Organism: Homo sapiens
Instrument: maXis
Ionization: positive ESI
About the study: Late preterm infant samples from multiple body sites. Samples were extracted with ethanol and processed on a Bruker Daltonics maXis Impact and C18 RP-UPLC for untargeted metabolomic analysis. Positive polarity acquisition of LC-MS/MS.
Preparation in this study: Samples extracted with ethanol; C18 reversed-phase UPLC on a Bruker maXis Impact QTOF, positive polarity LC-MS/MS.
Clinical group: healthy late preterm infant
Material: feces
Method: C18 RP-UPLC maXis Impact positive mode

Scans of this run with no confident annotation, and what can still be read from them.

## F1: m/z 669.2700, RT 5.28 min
669.2708|100 [C30H46NaO15+ precursor]; 609.2485|65 [C28H42NaO13+ loss of C2H4O2]; 549.2292|30; 337.1031|30; 610.2557|22; 489.2078|17 [C24H34NaO9+]; 227.1420|17; 353.0972|17; 429.1868|13 [C22H30NaO7+]; 353.1943|13; 169.1008|12; 550.2343|9; 287.1617|6 [C16H24NaO3+]; 369.1666|6 [C20H26NaO5+]; 667.3265|5; 338.1092|5; 371.1712|5; 228.1431|5
Assignment: Best ion formula, uncertain: C30H46NaO15+.

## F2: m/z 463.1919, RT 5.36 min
463.1915|100 [C22H32NaO9+ precursor]; 347.1095|18 [C16H20NaO7+]; 348.1132|5; 233.0759|5; 461.2492|5; 461.2921|4; 255.1588|3; 227.1274|3; 189.1125|3 [C9H17O4+]; 243.0829|3; 245.1393|2; 149.0584|2 [C7H10NaO2+]; 135.1162|2; 97.1033|2 [C7H13+]; 425.2495|2; 139.0727|2 [C6H12NaO2+]; 109.1044|1; 137.0554|1
Assignment: Best ion formula, uncertain: C22H32NaO9+. A better scan would help confirm this.

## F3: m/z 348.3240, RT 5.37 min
348.3254|100 [C23H42NO+ precursor]; 256.2630|84 [C16H34NO+ loss of C7H8]; 91.0543|47 [C7H7+]; 257.2683|14; 245.0670|5; 263.0803|3; 92.0584|3; 149.0613|3; 135.1170|3; 109.1013|3; 81.0700|2; 121.0641|2; 161.0960|2; 137.0205|2
Assignment: Ion C23H42NO+, likely [M]+ of C23H42NO; structure open. Likely class: Benzene and substituted derivatives. A better scan would help confirm this.
Chance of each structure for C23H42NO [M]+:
CCCCCCCCCCCCC(O)C[N+](C)(C)Cc1ccccc1 (in silico), p=14%
something else, p=86%

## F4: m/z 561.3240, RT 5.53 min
227.1269|100 [C12H19O4+]; 189.1116|84 [C9H17O4+]; 373.2186|68; 125.0956|50 [C8H13O+]; 213.1107|47 [C11H17O4+]; 355.2090|46 [C19H31O6+]; 245.1373|44 [C12H21O5+]; 157.0855|43 [C8H13O3+]; 171.1003|38; 387.2350|35 [C20H35O7+]; 401.2128|35; 543.3132|34 [C28H47O10+ loss of H2O]; 175.0948|34; 369.2248|28 [C20H33O6+]; 559.3195|27; 525.3041|26 [C28H45O9+ loss of 2 H2O]; 415.2294|24; 231.1220|22 [C11H19O5+]
Assignment: Best ion formula, uncertain: C28H49O11+.

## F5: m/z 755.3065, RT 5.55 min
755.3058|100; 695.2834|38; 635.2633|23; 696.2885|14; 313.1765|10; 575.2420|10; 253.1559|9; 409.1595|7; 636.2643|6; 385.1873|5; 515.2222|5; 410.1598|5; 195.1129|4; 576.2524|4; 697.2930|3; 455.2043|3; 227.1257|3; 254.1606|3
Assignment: Neutral losses: C2H4O2 to 695.2834, C6H12O6 to 575.2420.

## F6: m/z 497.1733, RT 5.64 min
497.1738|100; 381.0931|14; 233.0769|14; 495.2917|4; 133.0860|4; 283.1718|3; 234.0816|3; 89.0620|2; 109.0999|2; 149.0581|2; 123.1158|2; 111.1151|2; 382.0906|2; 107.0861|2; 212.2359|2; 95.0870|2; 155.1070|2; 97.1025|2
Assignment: Fragments with one fitting formula: 97.1025 C7H13+, 95.0870 C7H11+, 89.0620 C4H9O2+. Often a marker: 89.0620 (polyethylene glycol unit); isomers are possible.

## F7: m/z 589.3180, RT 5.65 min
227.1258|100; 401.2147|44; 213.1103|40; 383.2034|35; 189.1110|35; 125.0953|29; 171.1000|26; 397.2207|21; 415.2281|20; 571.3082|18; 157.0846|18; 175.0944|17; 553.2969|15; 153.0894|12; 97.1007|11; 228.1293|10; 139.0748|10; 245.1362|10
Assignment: Best ion formula, uncertain: C29H49O12+. This ion alone may not settle the call.

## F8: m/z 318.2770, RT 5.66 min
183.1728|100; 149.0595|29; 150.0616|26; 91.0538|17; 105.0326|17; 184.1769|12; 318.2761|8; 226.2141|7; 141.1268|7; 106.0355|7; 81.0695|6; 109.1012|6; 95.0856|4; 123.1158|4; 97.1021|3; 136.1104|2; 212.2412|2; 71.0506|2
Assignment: Best ion formula, uncertain: C18H37O4+. What was isolated is the M+1 isotope of that ion.

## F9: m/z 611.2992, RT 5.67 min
611.2993|100 [C29H48NaO12+ precursor]; 423.1960|18 [C20H32NaO8+]; 437.2104|11; 609.3141|11; 227.1264|10; 211.0925|9; 213.1090|5 [C9H18NaO4+]; 608.3115|4; 125.0963|4 [C8H13O+]; 123.1162|4; 401.2137|4 [C18H34NaO8+]; 608.3879|3; 424.2057|3; 337.1086|3 [C11H22NaO10+]; 371.2019|3 [C17H32NaO7+]; 438.2216|3; 365.1268|2; 153.0883|2 [C7H14NaO2+]
Assignment: Best ion formula, uncertain: C29H48NaO12+.

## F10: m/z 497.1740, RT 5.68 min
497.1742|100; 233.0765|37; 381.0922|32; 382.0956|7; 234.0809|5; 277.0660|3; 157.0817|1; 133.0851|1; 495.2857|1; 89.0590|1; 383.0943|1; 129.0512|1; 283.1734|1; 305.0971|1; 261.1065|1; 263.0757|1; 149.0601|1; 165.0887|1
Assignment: Formula candidates: C29H25N2O6+ 0.08.

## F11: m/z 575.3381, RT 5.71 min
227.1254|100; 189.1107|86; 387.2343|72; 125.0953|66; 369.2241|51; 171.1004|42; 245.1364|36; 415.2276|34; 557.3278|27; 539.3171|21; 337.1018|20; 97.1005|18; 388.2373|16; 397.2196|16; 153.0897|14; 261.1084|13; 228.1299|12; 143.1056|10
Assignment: Best ion formula, uncertain: C29H51O11+. A better scan would help confirm this.

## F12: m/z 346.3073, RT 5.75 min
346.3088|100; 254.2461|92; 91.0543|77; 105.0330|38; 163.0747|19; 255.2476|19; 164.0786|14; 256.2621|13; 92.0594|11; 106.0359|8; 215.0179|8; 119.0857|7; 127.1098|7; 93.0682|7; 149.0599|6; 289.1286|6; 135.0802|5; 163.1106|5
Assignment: Formula candidates: C18H40N3O3+ 0.11.

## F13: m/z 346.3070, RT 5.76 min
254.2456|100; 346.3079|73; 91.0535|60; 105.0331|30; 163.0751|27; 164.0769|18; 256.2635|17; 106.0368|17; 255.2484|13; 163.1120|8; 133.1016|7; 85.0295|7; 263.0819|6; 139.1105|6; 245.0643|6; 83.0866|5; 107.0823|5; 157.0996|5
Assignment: Fragments with one fitting formula: 85.0295 C4H5O2+, 83.0866 C6H11+.

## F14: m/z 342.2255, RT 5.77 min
105.0330|100 [C7H5O+]; 163.0734|88; 91.0531|10 [C7H7+]; 193.1211|10 [C12H17O2+]; 133.0995|10; 95.0858|9 [C7H11+]; 125.0942|9; 86.0953|8; 97.1002|8 [C7H13+]; 153.0900|8 [C9H13O2+]; 106.0356|7; 149.0597|7 [C9H9O2+]; 119.0850|7 [C9H11+]; 121.0958|7; 147.1142|6; 245.0684|6; 179.0690|6 [C10H11O3+]; 151.1112|5 [C10H15O+]
Assignment: Ion C18H32NO5+, likely [M+NH4]+ of C18H28O5; structure open.
Chance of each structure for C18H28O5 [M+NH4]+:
2-[2-(2-ethoxypropoxy)propoxy]propyl benzoate, CCOC(C)COC(C)COC(C)COC(=O)c1ccccc1, p=24%
CC(C)OCC(C)OCCOCC(C)OC(=O)c1ccccc1, p=5%
something else, p=71%

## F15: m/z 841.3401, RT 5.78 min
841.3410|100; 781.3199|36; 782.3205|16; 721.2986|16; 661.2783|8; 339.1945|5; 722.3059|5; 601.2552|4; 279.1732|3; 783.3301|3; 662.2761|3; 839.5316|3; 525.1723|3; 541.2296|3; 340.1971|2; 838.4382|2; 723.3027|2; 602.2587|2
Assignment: Neutral losses: C2H4O2 to 781.3199, C6H12O6 to 661.2783.

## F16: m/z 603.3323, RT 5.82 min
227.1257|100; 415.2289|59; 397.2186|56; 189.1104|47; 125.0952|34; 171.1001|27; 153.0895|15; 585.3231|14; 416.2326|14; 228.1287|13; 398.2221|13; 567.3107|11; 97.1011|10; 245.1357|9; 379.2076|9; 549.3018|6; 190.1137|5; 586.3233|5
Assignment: Best ion formula, uncertain: C30H49O12+. What was isolated is the M+2 isotope of that ion.

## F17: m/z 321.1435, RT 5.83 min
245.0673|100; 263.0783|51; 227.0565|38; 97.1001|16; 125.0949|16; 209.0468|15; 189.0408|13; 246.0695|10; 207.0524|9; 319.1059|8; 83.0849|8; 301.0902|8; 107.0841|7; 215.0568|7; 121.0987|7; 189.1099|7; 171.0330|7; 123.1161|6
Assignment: Fragments with one fitting formula: 97.1001 C7H13+, 83.0849 C6H11+.

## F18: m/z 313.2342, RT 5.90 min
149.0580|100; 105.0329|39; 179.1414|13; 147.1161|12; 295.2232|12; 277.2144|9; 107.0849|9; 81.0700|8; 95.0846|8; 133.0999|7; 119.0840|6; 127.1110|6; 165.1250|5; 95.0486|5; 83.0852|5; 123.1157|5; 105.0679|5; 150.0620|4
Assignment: Neutral losses: H2O to 295.2232. Fragments with one fitting formula: 83.0852 C6H11+.

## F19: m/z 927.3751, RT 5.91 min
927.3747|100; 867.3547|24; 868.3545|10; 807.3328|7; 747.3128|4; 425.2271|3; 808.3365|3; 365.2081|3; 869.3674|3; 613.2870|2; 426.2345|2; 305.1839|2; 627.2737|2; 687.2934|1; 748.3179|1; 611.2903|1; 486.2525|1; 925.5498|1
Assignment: Neutral losses: C2H4O2 to 867.3547, C6H12O6 to 747.3128.

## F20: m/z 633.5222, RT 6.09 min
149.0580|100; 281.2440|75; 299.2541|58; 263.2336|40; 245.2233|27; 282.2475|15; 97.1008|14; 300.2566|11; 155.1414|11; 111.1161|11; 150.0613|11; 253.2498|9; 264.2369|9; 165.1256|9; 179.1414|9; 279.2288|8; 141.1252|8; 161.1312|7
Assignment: Fragments with one fitting formula: 111.1161 C8H15+, 97.1008 C7H13+.

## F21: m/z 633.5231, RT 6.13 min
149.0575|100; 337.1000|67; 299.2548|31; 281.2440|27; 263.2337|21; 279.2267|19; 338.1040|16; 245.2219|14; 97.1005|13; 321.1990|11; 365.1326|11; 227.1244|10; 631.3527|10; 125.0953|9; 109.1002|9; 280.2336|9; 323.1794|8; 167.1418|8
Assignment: Fragments with one fitting formula: 97.1005 C7H13+.

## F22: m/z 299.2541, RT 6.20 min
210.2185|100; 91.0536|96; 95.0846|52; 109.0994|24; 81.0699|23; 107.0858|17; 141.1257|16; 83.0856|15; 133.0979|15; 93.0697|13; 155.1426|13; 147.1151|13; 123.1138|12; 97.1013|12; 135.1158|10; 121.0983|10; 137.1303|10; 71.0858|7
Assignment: Fragments with one fitting formula: 97.1013 C7H13+, 83.0856 C6H11+, 71.0858 C5H11+.

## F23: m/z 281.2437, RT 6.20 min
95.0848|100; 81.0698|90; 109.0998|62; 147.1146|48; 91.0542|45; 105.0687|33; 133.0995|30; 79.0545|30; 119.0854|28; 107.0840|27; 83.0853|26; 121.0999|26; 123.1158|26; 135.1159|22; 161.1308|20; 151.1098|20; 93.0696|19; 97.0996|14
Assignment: No annotation.

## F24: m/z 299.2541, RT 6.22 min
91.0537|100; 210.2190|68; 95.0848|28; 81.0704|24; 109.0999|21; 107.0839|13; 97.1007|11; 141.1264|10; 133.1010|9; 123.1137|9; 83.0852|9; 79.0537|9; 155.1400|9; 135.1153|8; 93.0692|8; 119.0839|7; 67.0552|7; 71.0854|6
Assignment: Fragments with one fitting formula: 97.1007 C7H13+, 83.0852 C6H11+, 71.0854 C5H11+, 67.0552 C5H7+.

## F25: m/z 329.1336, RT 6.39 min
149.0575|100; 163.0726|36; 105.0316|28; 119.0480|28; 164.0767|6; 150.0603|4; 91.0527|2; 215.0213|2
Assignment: Formula candidates: C12H22N2NaO7+ 0.13.
